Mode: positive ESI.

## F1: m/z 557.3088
Dominant (over 40%): 557.307 [precursor]
Minor (up to 10%): 473.288 [C26H42NaO6+] 81.071 [C6H9+] 79.055 [C6H7+] 67.055 [C5H7+] 81.034 [C5H5O+] 91.055 [C7H7+] 93.071 [C7H9+] 105.070 [C8H9+] 55.055 [C4H7+] 95.050 [C6H7O+] 95.086 [C7H11+] 97.102 [C7H13+] 109.065 [C7H9O+]
ID: Ion formula probably C30H46NaO8+. Energy setting: 27.5.

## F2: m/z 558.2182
Dominant (over 40%): 153.018 [C7H5O4+]
Intermediate (10 to 40%): 315.071 [C13H15O9+] 171.029 [C7H7O5+]
Minor (up to 10%): 227.128 [C12H19O4+] 127.039 [C6H7O3+] 81.034 [C5H5O+] 297.060 [C13H13O8+] 143.034 [C6H7O4+] 109.029 [C6H5O2+] 209.118 [C12H17O3+] 97.029 [C5H5O2+] 85.029 85.065 69.034
ID: Tentatively CC(C=CCC1C(=O)CCC1CC(=O)O)OC1OC(COC(=O)c2cc(O)c(O)c(O)c2)C(O)C(O)C1O or a related isomer (C25H32O13, [M+NH4]+). Energy setting: 27.5.
Ranked candidates for C25H32O13 [M+NH4]+: O=C(O)CC1CCC(=O)C1CC=CCCOC1OC(COC(=O)c2cc(O)c(O)c(O)c2)C(O)C(O)C1O (16%) | CC(C=CCC1C(=O)CCC1CC(=O)O)OC1OC(COC(=O)c2cc(O)c(O)c(O)c2)C(O)C(O)C1O (4%) | none of these (80%)

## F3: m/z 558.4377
Dominant (over 40%): 313.273 285.170 [C15H25O5+] 211.133 [C12H19O3+] 523.400 [C31H55O6+] 57.071 [C4H9+] 193.123 [C12H17O2+] 81.034 [C5H5O+] 71.086 [C5H11+] 81.071 [C6H9+] 83.086 [C6H11+]
Intermediate (10 to 40%): 79.055 [C6H7+] 67.055 [C5H7+] 91.055 [C7H7+] 95.086 [C7H11+]
ID: The ion is C31H60NO7+. Energy setting: 27.5.

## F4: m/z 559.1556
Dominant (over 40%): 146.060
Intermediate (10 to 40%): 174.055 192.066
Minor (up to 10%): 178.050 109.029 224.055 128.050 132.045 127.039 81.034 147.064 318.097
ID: Fragments with one fitting formula: 109.029 C6H5O2+. Ranked ion formulas (unconfirmed): C18H33N4O12P2+ 0.32; C26H27N2O12+ 0.11. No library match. Energy setting: 27.5.

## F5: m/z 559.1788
Dominant (over 40%): 559.178 [precursor] 515.189 [C25H32NaO10+]
Minor (up to 10%): 516.193 215.068 [C11H12NaO3+] 185.043 353.137 159.043 271.061
ID: C26H32NaO12+; most likely C26H32O12 as [M+Na]+. No structure assigned. Energy setting: 27.5.

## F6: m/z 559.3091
Dominant (over 40%): 559.309 [precursor]
Minor (up to 10%): 529.299 [C25H46NaO10+] 397.256 [C20H38NaO6+] 98.976 136.062 91.055 [C7H7+]
ID: Ion formula probably C26H48NaO11+. Energy setting: 27.5.
Ranked candidates for C26H48O11 [M+Na]+: glas#24, CC(CCCCCCCCCCCC(=O)OC1OC(CO)C(O)C(O)C1O)OC1OC(C)C(O)CC1O (14%) | none of these (86%)

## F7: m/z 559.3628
Dominant (over 40%): 81.034 [C5H5O+] 275.201 [C18H27O2+] 95.050 [C6H7O+] 67.055 [C5H7+] 79.055 [C6H7+] 91.055 [C7H7+] 559.364 [precursor] 81.071 [C6H9+] 55.055 [C4H7+] 83.086 [C6H11+] 105.070 [C8H9+]
Intermediate (10 to 40%): 93.071 [C7H9+] 119.086 [C9H11+] 107.086 [C8H11+]
ID: Ion formula probably C33H51O7+. Energy setting: 27.5.

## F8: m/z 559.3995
Dominant (over 40%): 67.055 [C5H7+] 79.055 [C6H7+] 93.071 [C7H9+] 81.071 [C6H9+] 91.055 [C7H7+] 95.086 [C7H11+] 541.389 [C34H53O5+] 335.258 [C21H35O3+] 105.070 [C8H9+]
Intermediate (10 to 40%): 147.117 [C11H15+] 281.175 [C16H25O4+] 107.086 [C8H11+] 119.086 [C9H11+] 55.055 [C4H7+]
ID: Ion formula probably C34H55O6+. Energy setting: 27.5.

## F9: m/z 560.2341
Dominant (over 40%): 147.117 [C11H15+] 81.071 [C6H9+] 229.143 [C12H21O4+] 165.128 [C11H17O+] 153.018 [C7H5O4+] 337.165 [C18H25O6+] 105.070 [C8H9+] 81.034 [C5H5O+] 355.175 [C18H27O7+]
Intermediate (10 to 40%): 127.039 [C6H7O3+] 119.086 [C9H11+] 91.055 [C7H7+] 67.055 [C5H7+] 109.029 [C6H5O2+]
ID: Ion formula probably C25H38NO13+. Energy setting: 27.5.

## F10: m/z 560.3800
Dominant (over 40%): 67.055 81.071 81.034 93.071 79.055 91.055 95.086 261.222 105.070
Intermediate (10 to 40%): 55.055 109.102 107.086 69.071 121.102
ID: Fragments with one fitting formula: 121.102 C9H13+, 109.102 C8H13+, 107.086 C8H11+, 105.070 C8H9+, 95.086 C7H11+, 91.055 C7H7+. Commonly read as 91.055 (benzyl or tropylium), though other structures fit. Formula: undetermined. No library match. Energy setting: 27.5.

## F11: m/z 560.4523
Dominant (over 40%): 467.374 [C28H51O5+]
Intermediate (10 to 40%): 67.055 [C5H7+] 109.102 [C8H13+] 525.416 [C31H57O6+] 313.274 [C19H37O3+] 287.185 [C15H27O5+] 57.071 [C4H9+] 71.050 [C4H7O+] 71.086 [C5H11+] 95.086 [C7H11+] 81.071 [C6H9+]
Minor (up to 10%): 468.377 85.102 [C6H13+] 83.086 [C6H11+]
ID: Ion formula probably C31H62NO7+. Energy setting: 27.5.

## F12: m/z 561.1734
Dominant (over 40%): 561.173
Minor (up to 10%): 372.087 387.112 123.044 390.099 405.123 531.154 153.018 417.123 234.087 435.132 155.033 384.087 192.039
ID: Fragments with one fitting formula: 123.044 C7H7O2+. Formula: undetermined. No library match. Energy setting: 27.5.

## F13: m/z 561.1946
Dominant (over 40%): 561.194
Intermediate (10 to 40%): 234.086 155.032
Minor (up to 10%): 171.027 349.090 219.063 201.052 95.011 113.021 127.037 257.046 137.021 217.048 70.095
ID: Ranked ion formulas (unconfirmed): C26H34NaO12+ 0.50. Top candidate: [M+Na]+ of C26H34O12. Under C26H34NaO12+: peaks explained: 349.090 C15H18NaO8+, 257.046 C14H9O5+, 219.063 C10H12NaO4+, 217.048 C10H10NaO4+, 201.052 C10H10NaO3+, 171.027 C5H8NaO5+, 155.032 C5H8NaO4+, 137.021 C5H6NaO3+, 127.037 C4H8NaO3+, 113.021 C3H6NaO3+, 95.011 C3H4NaO2+. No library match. Energy setting: 27.5.

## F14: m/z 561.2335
Dominant (over 40%): 123.044 [C7H7O2+] 139.039 [C7H7O3+]
Intermediate (10 to 40%): 273.076 [C15H13O5+]
Minor (up to 10%): 147.044 [C9H7O2+] 217.122 235.133 151.039 253.144 87.045 124.048 135.044
ID: Ion formula probably C29H37O11+. Energy setting: 27.5.

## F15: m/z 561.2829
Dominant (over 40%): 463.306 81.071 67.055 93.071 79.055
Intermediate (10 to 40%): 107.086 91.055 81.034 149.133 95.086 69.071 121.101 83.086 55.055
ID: Neutral losses: H3PO4 to 463.306. Fragments with one fitting formula: 149.133 C11H17+, 121.101 C9H13+, 107.086 C8H11+, 95.086 C7H11+, 93.071 C7H9+. Formula: undetermined. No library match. Energy setting: 27.5.

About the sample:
Study organism: Persicaria chinensis
Acquired on: Q Exactive
Study: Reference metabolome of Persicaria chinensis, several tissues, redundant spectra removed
